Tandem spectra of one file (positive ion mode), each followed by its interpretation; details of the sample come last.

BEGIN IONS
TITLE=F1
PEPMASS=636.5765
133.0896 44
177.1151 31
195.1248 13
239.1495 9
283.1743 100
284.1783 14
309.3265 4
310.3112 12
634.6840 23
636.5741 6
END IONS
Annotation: Tentative composition C36H78NO7+. Elutes at 566 s.
Peak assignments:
m/z 636.5741 precursor
m/z 310.3112 C20H40NO+
m/z 283.1743 C12H27O7+
m/z 239.1495 C10H23O6+
m/z 195.1248 C8H19O5+

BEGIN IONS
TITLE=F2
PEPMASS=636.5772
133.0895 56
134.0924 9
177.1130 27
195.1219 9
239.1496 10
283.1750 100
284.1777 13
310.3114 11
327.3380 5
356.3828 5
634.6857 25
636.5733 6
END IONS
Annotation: Tentative composition C36H78NO7+. Elutes at 569 s.
Peak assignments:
m/z 636.5733 precursor
m/z 310.3114 C20H40NO+
m/z 283.1750 C12H27O7+
m/z 239.1496 C10H23O6+

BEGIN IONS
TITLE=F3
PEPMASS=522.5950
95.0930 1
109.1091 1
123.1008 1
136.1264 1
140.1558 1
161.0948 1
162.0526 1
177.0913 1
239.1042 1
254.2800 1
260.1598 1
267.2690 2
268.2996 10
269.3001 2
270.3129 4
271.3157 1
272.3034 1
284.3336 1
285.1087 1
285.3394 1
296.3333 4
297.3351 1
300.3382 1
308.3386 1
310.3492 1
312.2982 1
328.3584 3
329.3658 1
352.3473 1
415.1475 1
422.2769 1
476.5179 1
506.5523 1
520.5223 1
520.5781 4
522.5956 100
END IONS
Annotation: Tentative composition C36H76N+. Elutes at 571 s.

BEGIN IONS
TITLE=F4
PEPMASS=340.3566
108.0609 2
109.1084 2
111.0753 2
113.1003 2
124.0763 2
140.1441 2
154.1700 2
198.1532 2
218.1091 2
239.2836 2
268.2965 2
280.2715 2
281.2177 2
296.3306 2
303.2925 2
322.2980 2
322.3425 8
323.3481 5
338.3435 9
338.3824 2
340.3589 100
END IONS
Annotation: Tentative composition C22H46NO+. Elutes at 565 s.

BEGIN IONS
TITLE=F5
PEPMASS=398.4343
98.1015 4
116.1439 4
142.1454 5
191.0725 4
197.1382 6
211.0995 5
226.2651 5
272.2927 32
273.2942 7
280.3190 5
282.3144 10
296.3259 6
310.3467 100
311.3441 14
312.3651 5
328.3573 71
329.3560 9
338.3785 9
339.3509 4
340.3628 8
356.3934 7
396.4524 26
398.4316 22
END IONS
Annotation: Tentative composition C26H56NO+. A better scan would help confirm this. Elutes at 571 s.
Peak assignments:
m/z 356.3934 C23H50NO+ (loss of C3H6)
m/z 338.3785 C23H48N+ (loss of C3H8O)
m/z 328.3573 C21H46NO+ (loss of C5H10)
m/z 312.3651 C21H46N+ (loss of C5H10O)
m/z 310.3467 C21H44N+ (loss of C5H12O)
m/z 116.1439 C7H18N+

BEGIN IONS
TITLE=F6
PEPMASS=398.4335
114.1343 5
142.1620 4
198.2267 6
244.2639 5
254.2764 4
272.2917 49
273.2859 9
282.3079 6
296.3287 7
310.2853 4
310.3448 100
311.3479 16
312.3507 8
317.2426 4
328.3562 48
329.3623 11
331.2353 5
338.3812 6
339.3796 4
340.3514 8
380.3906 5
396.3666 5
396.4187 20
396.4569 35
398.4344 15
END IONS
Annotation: Tentative composition C26H56NO+. A better scan would help confirm this. Elutes at 570 s.

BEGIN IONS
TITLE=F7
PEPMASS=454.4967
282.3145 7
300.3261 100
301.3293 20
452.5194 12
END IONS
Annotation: Tentative composition C30H64NO+. Elutes at 568 s.
Peak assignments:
m/z 300.3261 C19H42NO+

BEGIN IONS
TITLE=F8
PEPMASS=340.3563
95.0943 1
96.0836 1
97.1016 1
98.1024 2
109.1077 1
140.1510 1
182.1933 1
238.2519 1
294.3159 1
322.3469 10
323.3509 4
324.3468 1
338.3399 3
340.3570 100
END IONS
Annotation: Likely formula C22H45NO ([M+H]+, ion C22H46NO+). Elutes at 562 s.
Peak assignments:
m/z 340.3570 precursor
m/z 322.3469 C22H44N+ (loss of H2O)
m/z 294.3159 C20H40N+ (loss of C2H6O)
m/z 97.1016 C7H13+
Structure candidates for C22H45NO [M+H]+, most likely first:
2-[[(Z)-icos-11-enyl]amino]ethanol, CCCCCCCCC=CCCCCCCCCCCNCCO, p=0.28
3-(nonadec-1-enylamino)propan-1-ol, CCCCCCCCCCCCCCCCCC=CNCCCO, p=0.06
CCCCCCCCCCCCCCCCC1CCC(O)C(C)N1 (in silico), p=0.03
none of these, p=0.63

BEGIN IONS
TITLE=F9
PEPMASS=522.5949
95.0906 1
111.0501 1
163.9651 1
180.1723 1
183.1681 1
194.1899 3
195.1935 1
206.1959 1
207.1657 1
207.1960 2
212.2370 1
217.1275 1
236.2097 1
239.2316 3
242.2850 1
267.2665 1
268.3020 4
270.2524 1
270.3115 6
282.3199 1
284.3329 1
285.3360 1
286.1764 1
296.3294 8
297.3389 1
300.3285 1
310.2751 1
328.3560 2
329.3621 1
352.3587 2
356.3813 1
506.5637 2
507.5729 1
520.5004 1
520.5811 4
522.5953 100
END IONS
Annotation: Tentative composition C36H76N+. Elutes at 577 s.

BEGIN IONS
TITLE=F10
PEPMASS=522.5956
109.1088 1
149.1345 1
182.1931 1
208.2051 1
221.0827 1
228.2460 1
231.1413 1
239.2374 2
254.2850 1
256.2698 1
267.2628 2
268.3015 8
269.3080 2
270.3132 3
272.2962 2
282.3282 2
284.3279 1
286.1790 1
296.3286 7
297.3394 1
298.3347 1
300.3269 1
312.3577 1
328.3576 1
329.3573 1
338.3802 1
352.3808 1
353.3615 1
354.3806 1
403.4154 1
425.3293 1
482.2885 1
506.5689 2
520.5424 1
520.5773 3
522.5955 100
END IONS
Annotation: Tentative composition C36H76N+. Elutes at 573 s.

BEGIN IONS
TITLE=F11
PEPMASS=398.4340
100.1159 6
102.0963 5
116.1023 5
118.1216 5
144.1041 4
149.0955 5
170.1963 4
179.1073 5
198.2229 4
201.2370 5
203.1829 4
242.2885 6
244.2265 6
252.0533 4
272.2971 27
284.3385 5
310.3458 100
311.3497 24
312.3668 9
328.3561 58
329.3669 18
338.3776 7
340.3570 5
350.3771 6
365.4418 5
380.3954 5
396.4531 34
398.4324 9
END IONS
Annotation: Tentative composition C26H56NO+. A better scan would help confirm this. Elutes at 569 s.

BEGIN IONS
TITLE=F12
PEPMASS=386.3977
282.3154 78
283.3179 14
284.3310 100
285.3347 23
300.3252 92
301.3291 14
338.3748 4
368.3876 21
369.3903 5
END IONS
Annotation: Likely formula C24H51NO2 ([M+H]+, ion C24H52NO2+). Elutes at 562 s.
Peak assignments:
m/z 368.3876 C24H50NO+ (loss of H2O)
m/z 300.3252 C19H42NO+ (loss of C5H10O)
m/z 284.3310 C19H42N+
m/z 282.3154 C19H40N+

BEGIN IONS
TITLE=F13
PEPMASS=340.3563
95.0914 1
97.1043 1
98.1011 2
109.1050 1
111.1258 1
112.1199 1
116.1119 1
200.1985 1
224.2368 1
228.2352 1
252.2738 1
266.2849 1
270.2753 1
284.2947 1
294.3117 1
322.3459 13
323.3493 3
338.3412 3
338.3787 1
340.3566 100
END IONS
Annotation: Likely formula C22H45NO ([M+H]+, ion C22H46NO+). Elutes at 563 s.
Peak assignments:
m/z 340.3566 precursor
m/z 322.3459 C22H44N+ (loss of H2O)
m/z 284.2947 C18H38NO+ (loss of C4H8)
m/z 266.2849 C18H36N+ (loss of C4H10O)
m/z 228.2352 C14H30NO+
m/z 224.2368 C15H30N+
Structure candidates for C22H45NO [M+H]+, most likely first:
2-[[(Z)-icos-11-enyl]amino]ethanol, CCCCCCCCC=CCCCCCCCCCCNCCO, p=0.28
3-(nonadec-1-enylamino)propan-1-ol, CCCCCCCCCCCCCCCCCC=CNCCCO, p=0.06
CCCCCCCCCCCCCCCCC1CCC(O)C(C)N1 (in silico), p=0.03
none of these, p=0.63

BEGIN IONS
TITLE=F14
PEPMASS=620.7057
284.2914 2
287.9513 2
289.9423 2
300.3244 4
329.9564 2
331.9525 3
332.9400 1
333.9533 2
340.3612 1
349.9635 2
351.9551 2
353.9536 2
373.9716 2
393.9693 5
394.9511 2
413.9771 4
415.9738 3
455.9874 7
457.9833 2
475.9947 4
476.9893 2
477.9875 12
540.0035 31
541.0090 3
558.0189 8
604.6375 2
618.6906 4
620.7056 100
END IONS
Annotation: Likely inorganic or metal-containing ion. Elutes at 577 s.

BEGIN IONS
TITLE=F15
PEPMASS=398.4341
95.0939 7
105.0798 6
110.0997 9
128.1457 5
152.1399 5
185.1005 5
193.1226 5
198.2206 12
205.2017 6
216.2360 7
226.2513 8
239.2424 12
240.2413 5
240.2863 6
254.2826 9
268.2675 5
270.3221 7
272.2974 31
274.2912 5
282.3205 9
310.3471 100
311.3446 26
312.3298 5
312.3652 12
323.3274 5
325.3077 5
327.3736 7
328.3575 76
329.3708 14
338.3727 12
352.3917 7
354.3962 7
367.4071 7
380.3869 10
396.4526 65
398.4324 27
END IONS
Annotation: Tentative composition C26H56NO+. Elutes at 566 s.
Peak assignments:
m/z 328.3575 C21H46NO+ (loss of C5H10)
m/z 312.3652 C21H46N+ (loss of C5H10O)
m/z 312.3298 C20H42NO+ (loss of C6H14)
m/z 310.3471 C21H44N+ (loss of C5H12O)
m/z 272.2974 C17H38NO+

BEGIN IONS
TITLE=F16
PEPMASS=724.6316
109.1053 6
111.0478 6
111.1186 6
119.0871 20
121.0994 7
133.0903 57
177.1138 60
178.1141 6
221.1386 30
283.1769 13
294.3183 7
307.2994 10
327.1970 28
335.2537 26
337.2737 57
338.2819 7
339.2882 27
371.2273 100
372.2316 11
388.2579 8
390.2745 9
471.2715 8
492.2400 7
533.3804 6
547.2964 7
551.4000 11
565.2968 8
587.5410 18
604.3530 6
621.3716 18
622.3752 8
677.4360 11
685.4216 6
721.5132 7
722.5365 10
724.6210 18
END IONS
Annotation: By mass alone: 119.0871 C9H11+, 111.1186 C8H15+. Elutes at 561 s.

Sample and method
Source: Trachymyrmex septentrionalis
Acquired on: impact
Preparation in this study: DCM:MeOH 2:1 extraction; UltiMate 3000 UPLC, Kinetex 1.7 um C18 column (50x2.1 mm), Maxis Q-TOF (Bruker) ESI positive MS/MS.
Sample metadata: extract: dichloromethane-methanol 2:1; treatment: control (PBS)
Project: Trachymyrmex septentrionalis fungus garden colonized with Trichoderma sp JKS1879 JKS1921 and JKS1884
